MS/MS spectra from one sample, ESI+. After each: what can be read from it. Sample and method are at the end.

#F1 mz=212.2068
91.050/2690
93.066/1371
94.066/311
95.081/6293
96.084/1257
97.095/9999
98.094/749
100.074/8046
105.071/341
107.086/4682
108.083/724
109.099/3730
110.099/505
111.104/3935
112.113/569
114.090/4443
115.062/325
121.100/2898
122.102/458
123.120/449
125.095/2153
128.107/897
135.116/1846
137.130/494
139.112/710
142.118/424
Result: No confident match or formula. Retention time: 13.9 min.

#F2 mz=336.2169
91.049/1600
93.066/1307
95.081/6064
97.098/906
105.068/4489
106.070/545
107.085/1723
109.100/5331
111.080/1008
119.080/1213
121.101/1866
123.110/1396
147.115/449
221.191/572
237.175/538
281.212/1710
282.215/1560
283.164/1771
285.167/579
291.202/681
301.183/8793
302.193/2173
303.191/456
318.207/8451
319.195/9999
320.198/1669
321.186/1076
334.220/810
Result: Ion formula probably C19H30NO4+. Retention time: 13.8 min.

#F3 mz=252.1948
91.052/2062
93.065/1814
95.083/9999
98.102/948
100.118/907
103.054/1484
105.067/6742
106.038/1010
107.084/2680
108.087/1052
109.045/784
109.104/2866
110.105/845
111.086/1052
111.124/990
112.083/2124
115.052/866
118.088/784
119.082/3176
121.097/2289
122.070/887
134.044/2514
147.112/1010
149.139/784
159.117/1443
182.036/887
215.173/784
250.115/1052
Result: Ion formula probably C15H26NO2+. Much of the strong signal is not assigned to this ion. Retention time: 13.9 min.

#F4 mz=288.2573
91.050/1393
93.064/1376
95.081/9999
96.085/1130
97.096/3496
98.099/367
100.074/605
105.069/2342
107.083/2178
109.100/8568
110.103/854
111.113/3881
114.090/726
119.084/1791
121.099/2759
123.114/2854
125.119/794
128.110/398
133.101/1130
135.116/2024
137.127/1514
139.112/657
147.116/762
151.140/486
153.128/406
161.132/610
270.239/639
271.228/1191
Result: Ion formula probably C16H34NO3+. Much of the strong signal is not assigned to this ion. Retention time: 14.1 min.

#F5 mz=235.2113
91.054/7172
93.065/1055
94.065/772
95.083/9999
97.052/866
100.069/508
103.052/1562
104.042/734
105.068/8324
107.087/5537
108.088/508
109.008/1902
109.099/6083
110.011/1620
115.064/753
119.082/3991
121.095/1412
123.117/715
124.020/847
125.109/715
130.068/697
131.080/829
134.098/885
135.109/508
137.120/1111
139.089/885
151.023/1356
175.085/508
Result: By mass alone: 121.095 C4H13N2O2+. Retention time: 14.2 min.

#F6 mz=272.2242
91.050/2253
92.052/393
93.066/1500
95.081/9999
96.087/696
97.067/1886
99.076/478
103.054/551 [C8H7+]
105.068/3537 [C8H9+]
106.071/472
107.085/3208 [C8H11+]
109.100/6796 [C8H13+]
110.102/873
111.086/1629
114.093/549
117.072/453
119.083/1240 [C9H11+]
121.099/2981 [C9H13+]
122.103/345
123.099/1067
125.095/1052 [C8H13O+]
132.043/1047
133.100/442 [C10H13+]
135.115/2134 [C10H15+]
137.111/429
147.116/1042 [C11H15+]
237.188/889
254.210/514 [C15H28NO2+]
Result: Likely formula C15H26O3 ([M+NH4]+, ion C15H30NO3+). Retention time: 14.1 min.

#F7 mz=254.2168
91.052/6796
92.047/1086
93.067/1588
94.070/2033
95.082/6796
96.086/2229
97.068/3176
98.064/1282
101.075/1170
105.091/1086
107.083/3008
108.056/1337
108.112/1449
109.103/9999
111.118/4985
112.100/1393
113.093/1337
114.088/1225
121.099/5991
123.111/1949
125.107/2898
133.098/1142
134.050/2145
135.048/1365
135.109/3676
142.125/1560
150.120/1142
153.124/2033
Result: No confident match or formula. Retention time: 13.7 min.

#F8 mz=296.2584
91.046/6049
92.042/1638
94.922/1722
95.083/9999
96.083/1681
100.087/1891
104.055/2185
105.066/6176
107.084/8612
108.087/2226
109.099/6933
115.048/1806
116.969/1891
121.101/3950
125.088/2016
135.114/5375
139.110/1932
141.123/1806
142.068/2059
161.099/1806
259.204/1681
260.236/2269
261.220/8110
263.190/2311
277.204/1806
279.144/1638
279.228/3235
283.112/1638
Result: Ion formula probably C18H34NO2+. Much of the strong signal is not assigned to this ion. Retention time: 13.9 min.

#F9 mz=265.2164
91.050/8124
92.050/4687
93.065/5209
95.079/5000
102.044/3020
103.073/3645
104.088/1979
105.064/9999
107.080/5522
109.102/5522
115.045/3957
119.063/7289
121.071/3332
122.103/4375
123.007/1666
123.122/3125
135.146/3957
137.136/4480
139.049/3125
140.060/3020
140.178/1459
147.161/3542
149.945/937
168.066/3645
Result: Ion formula probably C17H29O2+. Another ion of the same compound would help confirm this. Much of the strong signal is not assigned to this ion. Retention time: 14.1 min.

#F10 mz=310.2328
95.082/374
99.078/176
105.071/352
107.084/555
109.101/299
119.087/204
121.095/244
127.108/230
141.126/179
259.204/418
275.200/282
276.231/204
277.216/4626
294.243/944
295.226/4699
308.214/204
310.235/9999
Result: Ion formula probably C16H33NNaO3+. Another ion of the same compound would help confirm this. Retention time: 14.1 min.

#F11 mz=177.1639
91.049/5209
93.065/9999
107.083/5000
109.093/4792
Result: Ion formula probably C13H21+. Much of the strong signal is not assigned to this ion. Retention time: 13.9 min.

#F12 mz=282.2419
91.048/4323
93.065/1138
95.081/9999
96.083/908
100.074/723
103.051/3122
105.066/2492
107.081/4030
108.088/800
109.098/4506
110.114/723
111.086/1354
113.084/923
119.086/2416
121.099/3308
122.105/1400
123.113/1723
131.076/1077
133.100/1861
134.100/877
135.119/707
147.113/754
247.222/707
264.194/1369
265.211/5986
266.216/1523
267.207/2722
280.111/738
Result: Ion formula probably C17H32NO2+. Much of the strong signal is not assigned to this ion. Retention time: 14.0 min.

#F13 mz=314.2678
91.049/2854
93.066/1277
95.082/9999
96.084/869
100.073/873
105.068/3078 [C8H9+]
107.086/4943 [C8H11+]
109.100/7079 [C8H13+]
110.103/962
114.091/1222
119.084/1819 [C9H11+]
121.101/2491 [C9H13+]
123.114/1639
131.083/944
133.098/763
135.116/912 [C10H15+]
142.121/660
147.120/630
161.131/820 [C12H17+]
261.219/9594 [C18H29O+]
262.222/2054
263.204/575
277.215/1258
278.242/2585
279.230/2044 [C18H31O2+]
280.235/920
295.228/1150
296.246/814
Result: Ion formula probably C18H36NO3+. Retention time: 13.9 min.

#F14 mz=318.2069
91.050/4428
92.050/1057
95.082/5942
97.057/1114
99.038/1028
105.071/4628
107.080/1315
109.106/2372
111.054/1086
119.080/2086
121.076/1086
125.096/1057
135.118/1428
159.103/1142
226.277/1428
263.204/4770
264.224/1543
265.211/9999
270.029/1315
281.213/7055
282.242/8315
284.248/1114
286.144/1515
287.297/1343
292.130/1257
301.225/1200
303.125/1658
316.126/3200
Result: Ion formula probably C19H28NO3+. Another ion of the same compound would help confirm this. Much of the strong signal is not assigned to this ion. Retention time: 13.8 min.

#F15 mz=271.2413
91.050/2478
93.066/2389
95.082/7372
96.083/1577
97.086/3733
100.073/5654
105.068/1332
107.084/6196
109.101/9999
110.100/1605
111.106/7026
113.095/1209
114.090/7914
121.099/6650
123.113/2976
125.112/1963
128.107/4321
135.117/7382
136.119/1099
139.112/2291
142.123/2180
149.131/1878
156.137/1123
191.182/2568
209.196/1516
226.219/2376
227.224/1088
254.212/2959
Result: Candidate ion formulas, none certain: C15H31N2O2+ 0.45. Neutral losses: NH3 to 254.212, CH3NO to 226.219. Retention time: 13.7 min.

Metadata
Sample origin: Bacteria (unidentified marine isolate)
MS platform: micrOTOF-Q II
Study design: Marine bacteria isolates were grown in A1 liquid medium and extracted with ethyl acetate for molecular networking. Isolates are annotated with insecticidal and cytotoxic activity and origin.
Insecticidal activity class: C
Medium: A1 liquid medium
Material: bacterial culture extract
Extract: ethyl acetate
Method: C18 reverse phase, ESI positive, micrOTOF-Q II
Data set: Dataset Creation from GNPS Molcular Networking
